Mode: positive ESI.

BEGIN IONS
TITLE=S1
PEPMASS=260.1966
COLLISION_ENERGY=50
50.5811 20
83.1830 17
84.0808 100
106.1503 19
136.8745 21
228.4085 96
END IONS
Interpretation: The ion is C12H26N3O3+. A better scan would help confirm this. Much of the strong signal is not assigned to this ion. Retention time: 19.7 min.

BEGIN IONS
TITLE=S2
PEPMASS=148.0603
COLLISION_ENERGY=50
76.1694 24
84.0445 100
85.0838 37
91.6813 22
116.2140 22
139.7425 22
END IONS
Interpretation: [M+H]+ of C5H9NO4; best candidate, uncertain: glutamic acid, NC(CCC(=O)O)C(=O)O. Much of the strong signal is not assigned to this ion. The spectrum may be mixed. Retention time: 19.7 min.

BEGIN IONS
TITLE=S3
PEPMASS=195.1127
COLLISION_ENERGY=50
60.5521 17
70.0650 100 C4H8N+ (C6H7NO2 lost)
76.4748 17
82.6259 16
98.0600 62 C5H8NO+ (C5H7NO lost)
136.6016 16
195.1128 64 precursor
END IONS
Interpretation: The ion is C10H15N2O2+. (p = 1.00). Retention time: 19.7 min.

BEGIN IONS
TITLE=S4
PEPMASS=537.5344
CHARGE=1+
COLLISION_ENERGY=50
65.2434 6
120.2422 5
121.7023 6
148.2458 6
189.4771 6
228.4108 46
244.2884 6
281.2953 9 C18H37N2+
282.2789 100 C18H36NO+
END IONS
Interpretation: Tentatively N-[2-(hexadecanoylamino)ethyl]hexadecanamide, CCCCCCCCCCCCCCCC(=O)NCCNC(=O)CCCCCCCCCCCCCCC or a related isomer (C34H68N2O2, [M+H]+). Class: Fatty Acyls. (p = 0.56). Retention time: 19.7 min.
Candidates for C34H68N2O2 [M+H]+, with the chance of each: 0.56 N-[2-(hexadecanoylamino)ethyl]hexadecanamide, CCCCCCCCCCCCCCCC(=O)NCCNC(=O)CCCCCCCCCCCCCCC; 0.07 2-hexyl-N-[2-(2-hexyldecanoylamino)ethyl]decanamide, CCCCCCCCC(CCCCCC)C(=O)NCCNC(=O)C(CCCCCC)CCCCCCCC; 0.37 something else

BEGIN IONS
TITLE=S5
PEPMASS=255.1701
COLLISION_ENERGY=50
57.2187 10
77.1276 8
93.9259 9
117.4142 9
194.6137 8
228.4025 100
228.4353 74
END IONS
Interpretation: Tentative composition C13H23N2O3+. A better scan would help confirm this. Much of the strong signal is not assigned to this ion. Retention time: 19.7 min.

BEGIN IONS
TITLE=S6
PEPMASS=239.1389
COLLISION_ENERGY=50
61.0791 42
70.0651 78 C4H8N+ (C8H11NO3 lost)
88.5718 40
98.0601 100 C5H8NO+ (C7H11NO2 lost)
END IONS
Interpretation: The ion is C12H19N2O3+. A better scan would help confirm this. (p = 0.97). Retention time: 19.7 min.

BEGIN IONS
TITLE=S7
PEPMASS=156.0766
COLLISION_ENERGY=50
52.9647 9
83.0607 19 C4H7N2+ (C2H3NO2 lost)
110.0713 100 C5H8N3+ (CH2O2 lost)
156.0780 11 precursor
END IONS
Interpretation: C6H10N3O2+; most likely C6H9N3O2 as [M+H]+. No structure assigned. (p = 0.83). Retention time: 19.7 min.
Candidates for C6H9N3O2 [M+H]+, with the chance of each: 0.37 histidine, NC(Cc1c[nH]cn1)C(=O)O; 0.04 [1-amino-2-(1H-imidazol-2-yl)ethyl] formate, NC(Cc1ncc[nH]1)OC=O; 0.59 something else

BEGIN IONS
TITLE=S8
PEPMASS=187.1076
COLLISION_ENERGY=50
61.1456 20
70.0650 100 C4H8N+ (C4H7NO3 lost)
91.0387 21 C3H7O3+ (C5H8N2 lost)
98.8420 20
156.7285 18
END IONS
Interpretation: C8H15N2O3+; most likely C8H14N2O3 as [M+H]+. No structure assigned. Class: Carboxylic acids and derivatives. A better scan would help confirm this. (p = 0.79). Retention time: 19.7 min.
Candidates for C8H14N2O3 [M+H]+, with the chance of each: 0.31 Alanyl-proline, CC(N)C(=O)N1CCCC1C(=O)O; 0.04 Methyl prolylglycinate, COC(=O)CNC(=O)C1CCCN1; 0.65 something else

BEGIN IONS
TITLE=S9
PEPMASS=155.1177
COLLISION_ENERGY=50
42.9974 43
62.0679 39
70.0650 75 C4H8N+ (C4H7NO lost)
84.0808 55 C5H10N+ (C3H5NO lost)
86.0963 100 C5H12N+ (C3H3NO lost)
END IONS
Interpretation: C8H15N2O+; most likely C8H14N2O as [M+H]+. No structure assigned. (p = 0.74). Retention time: 19.7 min.

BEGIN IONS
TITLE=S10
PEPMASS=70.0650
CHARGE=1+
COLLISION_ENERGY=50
43.0542 1 C3H7+ (HCN lost)
68.0493 1
70.0650 100 precursor
END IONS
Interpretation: The ion is C4H8N+. (p = 0.99). Retention time: 19.7 min.

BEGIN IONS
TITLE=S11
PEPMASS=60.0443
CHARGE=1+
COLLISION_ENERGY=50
42.0338 4 C2H4N+ (H2O lost)
43.0178 51 C2H3O+ (NH3 lost)
60.0443 100 precursor
END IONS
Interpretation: The ion is C2H6NO+. Class: Carboximidic acids and derivatives. (p = 1.00). Retention time: 19.7 min.

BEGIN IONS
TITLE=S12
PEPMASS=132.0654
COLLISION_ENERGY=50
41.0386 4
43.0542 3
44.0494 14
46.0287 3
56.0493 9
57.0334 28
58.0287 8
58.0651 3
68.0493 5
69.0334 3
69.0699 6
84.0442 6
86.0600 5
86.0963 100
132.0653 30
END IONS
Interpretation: The ion is C5H10NO3+. Much of the strong signal is not assigned to this ion. The spectrum may be mixed. Retention time: 19.7 min.

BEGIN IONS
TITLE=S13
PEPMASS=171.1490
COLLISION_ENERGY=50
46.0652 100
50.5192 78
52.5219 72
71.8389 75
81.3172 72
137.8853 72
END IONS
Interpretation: The ion is C9H19N2O+. A better scan would help confirm this. Much of the strong signal is not assigned to this ion. Retention time: 19.7 min.

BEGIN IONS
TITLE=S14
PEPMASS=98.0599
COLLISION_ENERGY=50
52.8168 14
70.0652 100 C4H8N+ (CO lost)
74.5496 16
75.1864 16
98.0604 27 precursor
END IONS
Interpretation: The ion is C5H8NO+. A better scan would help confirm this. (p = 0.98). Retention time: 19.7 min.
Candidates for C5H9NO2 [M+H-H2O]+, with the chance of each: 0.25 Proline, O=C(O)C1CCCN1; 0.75 something else

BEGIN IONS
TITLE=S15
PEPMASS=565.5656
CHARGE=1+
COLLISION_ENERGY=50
86.6229 14
111.6633 15
127.5117 18
142.9206 16
147.3938 18
193.6490 15
209.6763 14
228.4074 45
282.2785 84 C18H36NO+
289.4373 14
310.3108 100 C20H40NO+
END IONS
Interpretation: Tentative composition C36H73N2O2+. (p = 0.90). Retention time: 19.7 min.
Candidates for C36H72N2O2 [M+H]+, with the chance of each: 0.37 N-[2-(hexadecanoylamino)ethyl]octadecanamide, CCCCCCCCCCCCCCCCCC(=O)NCCNC(=O)CCCCCCCCCCCCCCC; 0.63 something else

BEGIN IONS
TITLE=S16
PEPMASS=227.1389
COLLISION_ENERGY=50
58.0651 63 C3H8N+ (C8H11NO3 lost)
68.0493 44 C4H6N+ (C7H13NO3 lost)
69.0696 38 C5H9+ (C6H10N2O3 lost)
70.0651 91 C4H8N+ (C7H11NO3 lost)
82.0653 36 C5H8N+ (C6H11NO3 lost)
85.0950 37
86.0960 63 C5H12N+ (C6H7NO3 lost)
153.1389 100 C9H17N2+ (C2H2O3 lost)
164.8584 37
181.1343 83 C10H17N2O+ (CH2O2 lost)
183.1508 34
197.0070 39
210.1337 42
END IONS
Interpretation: C11H19N2O3+; most likely C11H18N2O3 as [M+H]+. No structure assigned. Class: Carboxylic acids and derivatives. (p = 0.85). Retention time: 19.7 min.

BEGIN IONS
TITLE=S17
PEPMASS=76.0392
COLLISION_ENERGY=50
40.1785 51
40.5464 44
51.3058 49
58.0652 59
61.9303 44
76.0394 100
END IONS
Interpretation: Tentative composition C2H6NO2+. A better scan would help confirm this. Much of the strong signal is not assigned to this ion. Retention time: 19.7 min.

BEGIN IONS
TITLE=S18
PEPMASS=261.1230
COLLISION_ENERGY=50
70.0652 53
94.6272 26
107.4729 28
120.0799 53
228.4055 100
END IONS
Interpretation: C14H17N2O3+; most likely C14H16N2O3 as [M+H]+. No structure assigned. Much of the strong signal is not assigned to this ion. Retention time: 19.7 min.

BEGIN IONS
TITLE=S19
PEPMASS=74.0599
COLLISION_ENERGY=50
46.0651 9 C2H8N+ (CO lost)
56.0494 90 C3H6N+ (H2O lost)
57.0145 6
57.0335 41 C3H5O+ (NH3 lost)
74.0600 100 precursor
END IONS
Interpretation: C3H8NO+; most likely C3H7NO as [M+H]+. No structure assigned. (p = 0.89). Retention time: 19.7 min.
Candidates for C3H7NO [M+H]+, with the chance of each: 0.39 Aminoacetone, CC(=O)CN; 0.09 Propanamide, CCC(N)=O; 0.03 2-aminoprop-2-en-1-ol, C=C(N)CO; 0.49 something else

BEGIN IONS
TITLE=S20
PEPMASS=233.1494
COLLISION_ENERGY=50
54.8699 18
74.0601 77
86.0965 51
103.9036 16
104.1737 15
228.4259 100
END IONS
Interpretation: C10H21N2O4+; most likely C10H20N2O4 as [M+H]+. No structure assigned. Much of the strong signal is not assigned to this ion. Retention time: 19.7 min.

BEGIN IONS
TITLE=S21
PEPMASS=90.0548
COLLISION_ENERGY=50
40.6508 2
44.0494 100 C2H6N+ (CH2O2 lost)
90.0552 6 precursor
END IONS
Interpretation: C3H8NO2+; most likely C3H7NO2 as [M+H]+. No structure assigned. A better scan would help confirm this. (p = 0.71). Retention time: 19.7 min.
Candidates for C3H7NO2 [M+H]+, with the chance of each: 0.31 Alanine, CC(N)C(=O)O; 0.69 something else

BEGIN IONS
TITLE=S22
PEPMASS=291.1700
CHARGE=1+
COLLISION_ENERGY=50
98.0597 11 C5H8NO+ (C11H15NO2 lost)
98.0963 100 C6H12N+ (C10H11NO3 lost)
107.4925 9
182.5070 11
228.4245 37
285.1580 9
END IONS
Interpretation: C16H23N2O3+; most likely C16H22N2O3 as [M+H]+. No structure assigned. (p = 0.83). Retention time: 19.7 min.
Candidates for C16H22N2O3 [M+H]+, with the chance of each: 0.48 ethyl piperidinoacetylaminobenzoate, CCOC(=O)c1ccc(NC(=O)CN2CCCCC2)cc1; 0.52 something else

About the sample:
Source: Escherichia coli
MS platform: Thermo Orbitrap Exploris 240
Material: culture supernatant
Treatment: untreated growth control
Time: 2 h
Strain: clinical isolate
Data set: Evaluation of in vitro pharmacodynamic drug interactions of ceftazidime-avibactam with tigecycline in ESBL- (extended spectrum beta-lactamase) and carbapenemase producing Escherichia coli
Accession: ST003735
